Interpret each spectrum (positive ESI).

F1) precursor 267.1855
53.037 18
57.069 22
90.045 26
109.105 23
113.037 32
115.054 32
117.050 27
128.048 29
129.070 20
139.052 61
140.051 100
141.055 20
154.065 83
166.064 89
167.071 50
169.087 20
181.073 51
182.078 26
Probably not a sample metabolite as such: calcium adduct ion, CaC14H29NO+. It comes off at 103 s.

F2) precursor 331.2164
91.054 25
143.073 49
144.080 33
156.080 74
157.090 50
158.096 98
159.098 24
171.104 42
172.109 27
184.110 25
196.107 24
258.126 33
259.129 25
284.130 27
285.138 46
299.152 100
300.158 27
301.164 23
Tentative composition C23H27N2+. Some main peaks are unassigned, so the spectrum may be mixed. It comes off at 103 s.

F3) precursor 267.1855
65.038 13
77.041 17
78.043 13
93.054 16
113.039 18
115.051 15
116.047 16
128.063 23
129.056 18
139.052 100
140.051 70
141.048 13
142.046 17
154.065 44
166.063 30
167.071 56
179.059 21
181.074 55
Probably not a sample metabolite as such: calcium adduct ion, CaC14H29NO+. It comes off at 103 s.

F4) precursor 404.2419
58.065 25 C3H8N+
67.052 27
69.059 26
71.050 59 C4H7O+
77.036 44
79.052 59 C6H7+
91.053 100 C7H7+
94.066 37 C6H8N+
105.068 40 C8H9+
107.072 30 C4H11O3+
117.070 32 C9H9+
127.052 26 C10H7+
130.069 23
134.093 26
144.080 28 C10H10N+
162.054 30 C9H8NO2+
181.074 26
188.110 22
Tentative composition C23H34NO5+. It comes off at 103 s.

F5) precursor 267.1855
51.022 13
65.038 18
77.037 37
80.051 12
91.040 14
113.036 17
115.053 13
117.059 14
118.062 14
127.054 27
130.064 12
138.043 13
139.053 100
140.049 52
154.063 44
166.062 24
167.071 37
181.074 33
Probably not a sample metabolite as such: calcium adduct ion, CaC14H29NO+. It comes off at 104 s.

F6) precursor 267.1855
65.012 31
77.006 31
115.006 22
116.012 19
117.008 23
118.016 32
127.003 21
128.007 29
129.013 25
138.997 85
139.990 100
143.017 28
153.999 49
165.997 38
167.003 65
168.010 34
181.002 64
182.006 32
Tentative composition C18H23N2+. A better scan would help confirm this. Some main peaks are unassigned, so the spectrum may be mixed. It comes off at 104 s.

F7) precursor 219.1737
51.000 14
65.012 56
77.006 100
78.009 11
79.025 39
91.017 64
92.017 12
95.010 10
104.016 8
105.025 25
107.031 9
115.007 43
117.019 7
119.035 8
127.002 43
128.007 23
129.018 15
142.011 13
Ion formula C15H23O+; adduct and structure open. A better scan would help confirm this. Some main peaks are unassigned, so the spectrum may be mixed. It comes off at 104 s.

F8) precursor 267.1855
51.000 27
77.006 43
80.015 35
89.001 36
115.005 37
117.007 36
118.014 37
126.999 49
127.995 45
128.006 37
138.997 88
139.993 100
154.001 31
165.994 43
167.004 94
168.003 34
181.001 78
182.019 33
Tentative composition C18H23N2+. A better scan would help confirm this. Some main peaks are unassigned, so the spectrum may be mixed. It comes off at 105 s.

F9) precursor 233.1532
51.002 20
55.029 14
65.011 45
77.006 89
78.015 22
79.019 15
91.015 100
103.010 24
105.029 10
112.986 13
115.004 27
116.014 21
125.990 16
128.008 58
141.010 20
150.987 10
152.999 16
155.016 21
Tentative composition C15H21O2+. A better scan would help confirm this. Some main peaks are unassigned, so the spectrum may be mixed. It comes off at 105 s.

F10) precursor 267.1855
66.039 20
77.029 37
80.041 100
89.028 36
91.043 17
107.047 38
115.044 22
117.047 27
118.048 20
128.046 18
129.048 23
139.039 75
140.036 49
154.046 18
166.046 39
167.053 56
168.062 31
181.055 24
Tentative composition C18H23N2+. A better scan would help confirm this. Some main peaks are unassigned, so the spectrum may be mixed. It comes off at 106 s.

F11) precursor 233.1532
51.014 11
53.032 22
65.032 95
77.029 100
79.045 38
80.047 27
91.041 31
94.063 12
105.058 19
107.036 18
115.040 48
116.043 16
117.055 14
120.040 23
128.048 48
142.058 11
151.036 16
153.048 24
Tentative composition C15H21O2+. A better scan would help confirm this. Some main peaks are unassigned, so the spectrum may be mixed. It comes off at 106 s.

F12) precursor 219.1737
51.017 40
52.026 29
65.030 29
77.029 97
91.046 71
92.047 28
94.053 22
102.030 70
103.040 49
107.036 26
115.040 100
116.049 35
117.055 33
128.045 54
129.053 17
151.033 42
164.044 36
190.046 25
Tentative composition C15H23O+. A better scan would help confirm this. Some main peaks are unassigned, so the spectrum may be mixed. It comes off at 106 s.

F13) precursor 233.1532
51.020 13
55.055 19 C4H7+ (C11H14O2 lost)
63.031 26
65.038 27 C5H5+ (C10H16O2 lost)
74.979 15
75.022 19
77.038 97 C6H5+ (C9H16O2 lost)
78.043 30
79.054 13 C6H7+ (C9H14O2 lost)
91.054 53 C7H7+ (C8H14O2 lost)
103.052 45
104.061 32
105.067 19
115.052 58
127.054 35 C10H7+ (C5H14O2 lost)
128.060 100
129.071 56 C10H9+ (C5H12O2 lost)
144.053 13
Tentative composition C15H21O2+. It comes off at 106 s.

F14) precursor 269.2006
53.038 11 C4H5+
65.038 6 C5H5+
66.046 21
67.048 8
80.049 96 C5H6N+ (C13H19N lost)
81.056 13
93.057 24
107.060 100 C6H7N2+ (C12H18 lost)
108.064 9
115.054 8 C9H7+ (C9H18N2 lost)
118.052 6
129.067 7
139.054 17 C11H7+ (C7H18N2 lost)
156.081 6 C11H10N+ (C7H15N lost)
157.082 10
166.064 14
167.072 14
182.082 6
Likely 6PPD, CC(C)CC(C)Nc1ccc(Nc2ccccc2)cc1 (C18H24N2, [M+H]+). Likely class: Organonitrogen compounds. It comes off at 107 s.
Structure candidates for C18H24N2 [M+H]+, most likely first: 6PPD, CC(C)CC(C)Nc1ccc(Nc2ccccc2)cc1 88%; 4-N-hexan-2-yl-1-N-phenylbenzene-1,4-diamine, CCCCC(C)Nc1ccc(Nc2ccccc2)cc1 4%; other 8%

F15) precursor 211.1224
50.013 16
51.023 54 C4H3+ (C10H12N2 lost)
65.038 100 C5H5+ (C9H10N2 lost)
77.037 94 C6H5+ (C8H10N2 lost)
80.048 20 C5H6N+ (C9H9N lost)
89.039 15 C7H5+ (C7H10N2 lost)
91.052 36 C7H7+ (C7H8N2 lost)
115.053 29 C9H7+ (C5H8N2 lost)
117.057 25
118.061 20
127.051 18
128.058 20
139.054 36 C11H7+ (C3H8N2 lost)
140.054 31
154.060 16
166.064 25 C12H8N+ (C2H7N lost)
167.070 39
168.073 21
C14H15N2+; most likely C14H14N2 as [M+H]+. No structure assigned. It comes off at 107 s.
Structure candidates for C14H14N2 [M+H]+, most likely first: N,N-diphenylaziridin-1-amine, c1ccc(N(c2ccccc2)N2CC2)cc1 7%; 2-ethenyl-1,1-diphenylhydrazine, C=CNN(c1ccccc1)c1ccccc1 5%; other 88%

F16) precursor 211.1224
51.023 65 C4H3+ (C10H12N2 lost)
53.038 33 C4H5+ (C10H10N2 lost)
63.022 58 C5H3+ (C9H12N2 lost)
64.029 15
65.039 62 C5H5+ (C9H10N2 lost)
77.038 100 C6H5+ (C8H10N2 lost)
78.046 17
80.048 14 C5H6N+ (C9H9N lost)
91.054 31 C7H7+ (C7H8N2 lost)
93.057 16
115.052 29
118.061 21
128.062 15
139.053 92 C11H7+ (C3H8N2 lost)
140.049 45 C10H6N+ (C4H9N lost)
155.063 15
166.067 25
167.071 31
C14H15N2+; most likely C14H14N2 as [M+H]+. No structure assigned. It comes off at 108 s.
Structure candidates for C14H14N2 [M+H]+, most likely first: N,N-diphenylaziridin-1-amine, c1ccc(N(c2ccccc2)N2CC2)cc1 7%; 2-ethenyl-1,1-diphenylhydrazine, C=CNN(c1ccccc1)c1ccccc1 5%; other 88%

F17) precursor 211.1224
51.022 79 C4H3+ (C10H12N2 lost)
52.017 12 C3H2N+ (C11H13N lost)
63.022 18 C5H3+ (C9H12N2 lost)
65.038 100 C5H5+ (C9H10N2 lost)
66.044 22
77.038 47 C6H5+ (C8H10N2 lost)
78.044 27
91.056 49
92.057 13
118.059 13
118.069 12
128.047 29
139.053 55 C11H7+ (C3H8N2 lost)
140.048 56 C10H6N+ (C4H9N lost)
165.066 13
166.063 22 C12H8N+ (C2H7N lost)
167.072 39
168.081 13 C12H10N+ (C2H5N lost)
C14H15N2+; most likely C14H14N2 as [M+H]+. No structure assigned. It comes off at 108 s.
Structure candidates for C14H14N2 [M+H]+, most likely first: N,N-diphenylaziridin-1-amine, c1ccc(N(c2ccccc2)N2CC2)cc1 7%; 2-ethenyl-1,1-diphenylhydrazine, C=CNN(c1ccccc1)c1ccccc1 5%; other 88%

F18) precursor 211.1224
51.023 71 C4H3+ (C10H12N2 lost)
65.039 54 C5H5+ (C9H10N2 lost)
77.037 76 C6H5+ (C8H10N2 lost)
78.043 12
80.050 12 C5H6N+ (C9H9N lost)
89.037 21
91.053 100 C7H7+ (C7H8N2 lost)
92.052 28
113.036 14
115.051 32
118.066 16 C8H8N+ (C6H7N lost)
126.048 14
128.059 19
139.053 76 C11H7+ (C3H8N2 lost)
140.051 33
154.063 15 C11H8N+ (C3H7N lost)
166.064 15 C12H8N+ (C2H7N lost)
167.071 32
C14H15N2+; most likely C14H14N2 as [M+H]+. No structure assigned. It comes off at 108 s.
Structure candidates for C14H14N2 [M+H]+, most likely first: N,N-diphenylaziridin-1-amine, c1ccc(N(c2ccccc2)N2CC2)cc1 7%; 2-ethenyl-1,1-diphenylhydrazine, C=CNN(c1ccccc1)c1ccccc1 5%; other 88%

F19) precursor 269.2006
53.039 13 C4H5+
65.038 18 C5H5+
66.044 14
77.038 17 C6H5+ phenyl
80.049 73 C5H6N+ (C13H19N lost)
81.055 9
90.034 9 C6H4N+ (C12H21N lost)
92.052 8
93.057 13
104.052 9
107.060 100 C6H7N2+ (C12H18 lost)
108.063 13
118.051 15
128.057 9
129.068 9 C10H9+ (C8H16N2 lost)
140.054 22
166.063 8
167.073 11
Likely 6PPD, CC(C)CC(C)Nc1ccc(Nc2ccccc2)cc1 (C18H24N2, [M+H]+). It comes off at 109 s.
Structure candidates for C18H24N2 [M+H]+, most likely first: 6PPD, CC(C)CC(C)Nc1ccc(Nc2ccccc2)cc1 87%; 4-N-hexan-2-yl-1-N-phenylbenzene-1,4-diamine, CCCCC(C)Nc1ccc(Nc2ccccc2)cc1 4%; other 9%

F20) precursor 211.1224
50.013 26
51.022 97 C4H3+ (C10H12N2 lost)
63.023 19 C5H3+ (C9H12N2 lost)
65.039 100 C5H5+ (C9H10N2 lost)
66.047 68
77.038 75 C6H5+ (C8H10N2 lost)
90.040 35
91.053 80 C7H7+ (C7H8N2 lost)
115.055 50 C9H7+ (C5H8N2 lost)
117.060 37
118.062 33
128.057 30
139.053 98 C11H7+ (C3H8N2 lost)
140.054 53
141.051 22
166.062 93
167.074 55
168.072 31
C14H15N2+; most likely C14H14N2 as [M+H]+. No structure assigned. It comes off at 109 s.
Structure candidates for C14H14N2 [M+H]+, most likely first: N,N-diphenylaziridin-1-amine, c1ccc(N(c2ccccc2)N2CC2)cc1 7%; 2-ethenyl-1,1-diphenylhydrazine, C=CNN(c1ccccc1)c1ccccc1 5%; other 88%

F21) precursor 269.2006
65.037 13
66.045 8
77.036 21
80.049 85 C5H6N+ (C13H19N lost)
81.053 15
91.037 11
93.058 12
107.059 100 C6H7N2+ (C12H18 lost)
108.067 8
118.056 8
118.070 8
119.071 11
129.065 8
155.074 8
166.064 22
167.071 15
168.079 20 C12H10N+ (C6H15N lost)
169.080 11
Likely 6PPD, CC(C)CC(C)Nc1ccc(Nc2ccccc2)cc1 (C18H24N2, [M+H]+). Likely class: Organonitrogen compounds. It comes off at 109 s.
Structure candidates for C18H24N2 [M+H]+, most likely first: 6PPD, CC(C)CC(C)Nc1ccc(Nc2ccccc2)cc1 86%; 4-N-hexan-2-yl-1-N-phenylbenzene-1,4-diamine, CCCCC(C)Nc1ccc(Nc2ccccc2)cc1 4%; other 10%

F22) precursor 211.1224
51.023 100 C4H3+ (C10H12N2 lost)
52.031 15
53.038 20 C4H5+ (C10H10N2 lost)
64.031 14
65.038 29 C5H5+ (C9H10N2 lost)
77.037 69 C6H5+ (C8H10N2 lost)
78.041 17
89.037 25 C7H5+ (C7H10N2 lost)
91.053 42 C7H7+ (C7H8N2 lost)
115.051 27
117.056 20
118.064 13 C8H8N+ (C6H7N lost)
127.053 14 C10H7+ (C4H8N2 lost)
128.058 14
139.053 41 C11H7+ (C3H8N2 lost)
140.051 24
166.063 41 C12H8N+ (C2H7N lost)
167.071 44
C14H15N2+; most likely C14H14N2 as [M+H]+. No structure assigned. It comes off at 109 s.
Structure candidates for C14H14N2 [M+H]+, most likely first: N,N-diphenylaziridin-1-amine, c1ccc(N(c2ccccc2)N2CC2)cc1 7%; 2-ethenyl-1,1-diphenylhydrazine, C=CNN(c1ccccc1)c1ccccc1 5%; other 88%

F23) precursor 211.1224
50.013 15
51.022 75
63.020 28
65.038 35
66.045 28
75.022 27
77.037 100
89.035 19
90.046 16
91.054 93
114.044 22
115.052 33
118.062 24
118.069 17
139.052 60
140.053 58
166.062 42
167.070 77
Ion formula C14H15N2+; adduct and structure open. A better scan would help confirm this. Some main peaks are unassigned, so the spectrum may be mixed. It comes off at 110 s.

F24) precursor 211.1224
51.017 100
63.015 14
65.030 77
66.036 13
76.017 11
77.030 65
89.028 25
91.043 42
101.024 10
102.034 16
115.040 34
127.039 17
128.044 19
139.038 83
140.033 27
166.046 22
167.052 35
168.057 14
Tentative composition C14H15N2+. A better scan would help confirm this. Some main peaks are unassigned, so the spectrum may be mixed. It comes off at 110 s.

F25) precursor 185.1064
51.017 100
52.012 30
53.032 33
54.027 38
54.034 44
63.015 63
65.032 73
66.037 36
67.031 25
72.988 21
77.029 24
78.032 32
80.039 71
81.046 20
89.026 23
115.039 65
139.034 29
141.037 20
Ion formula C12H13N2+; adduct and structure open. A better scan would help confirm this. Some main peaks are unassigned, so the spectrum may be mixed. It comes off at 110 s.

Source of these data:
Source: Antarctic bacteria
Instrument: Agilent QTOF
Medium: ES
Treatment: lipopolysaccharide (LPS)
Dataset: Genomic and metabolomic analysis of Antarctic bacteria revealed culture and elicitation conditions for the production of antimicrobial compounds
Tags: Metabolome, Antarctic, Bacteria
